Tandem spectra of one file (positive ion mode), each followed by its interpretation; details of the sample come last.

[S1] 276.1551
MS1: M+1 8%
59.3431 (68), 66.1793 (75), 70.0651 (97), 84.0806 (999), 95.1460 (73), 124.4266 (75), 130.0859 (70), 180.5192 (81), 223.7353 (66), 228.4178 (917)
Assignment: Tentatively lysylglutamic acid, NCCCCC(N)C(=O)NC(CCC(=O)O)C(=O)O or a related isomer (C11H21N3O5, [M+H]+). Class: Carboxylic acids and derivatives. (p = 0.53). tR 16.5 min. CE 50.
Peak formulas, by exact mass: m/z 70.0651 C4H8N+; m/z 84.0806 C5H10N+ loss of C6H12N2O5; m/z 130.0859 C6H12NO2+ loss of C5H10N2O3
Ranked candidates for C11H21N3O5 [M+H]+: lysylglutamic acid, NCCCCC(N)C(=O)NC(CCC(=O)O)C(=O)O: 53%; gamma-Glutamyllysine, NCCCCC(NC(=O)CCC(N)C(=O)O)C(=O)O: 3%; none of these: 44%

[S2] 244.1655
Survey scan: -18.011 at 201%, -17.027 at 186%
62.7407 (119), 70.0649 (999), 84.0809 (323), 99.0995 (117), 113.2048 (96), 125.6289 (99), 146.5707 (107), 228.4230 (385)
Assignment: Ion formula probably C11H22N3O3+. Class: Carboxylic acids and derivatives. (p = 0.64). tR 16.5 min. CE 50.
Peak formulas, by exact mass: m/z 70.0649 C4H8N+ loss of C7H14N2O3; m/z 84.0809 C5H10N+ loss of C6H12N2O3
Ranked candidates for C11H21N3O3 [M+H]+: prolyllysine, NCCCCC(NC(=O)C1CCCN1)C(=O)O: 10%; none of these: 90%

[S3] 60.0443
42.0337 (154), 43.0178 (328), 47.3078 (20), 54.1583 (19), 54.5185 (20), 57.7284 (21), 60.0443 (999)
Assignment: Likely Acetamide, CC(N)=O (C2H5NO, [M+H]+). Class: Carboximidic acids and derivatives. (p = 0.80). tR 16.5 min. CE 50.
Peak formulas, by exact mass: m/z 42.0337 C2H4N+ loss of H2O; m/z 43.0178 C2H3O+ loss of NH3; m/z 60.0443 C2H6NO+ precursor
Ranked candidates for C2H5NO [M+H]+: Acetamide, CC(N)=O: 80%; none of these: 20%

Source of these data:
Organism: Escherichia coli
Mass spectrometer: Thermo Orbitrap Exploris 240
Strain: clinical isolate
Material: culture supernatant
Time: 0 h
Dose: 4x MIC
Study: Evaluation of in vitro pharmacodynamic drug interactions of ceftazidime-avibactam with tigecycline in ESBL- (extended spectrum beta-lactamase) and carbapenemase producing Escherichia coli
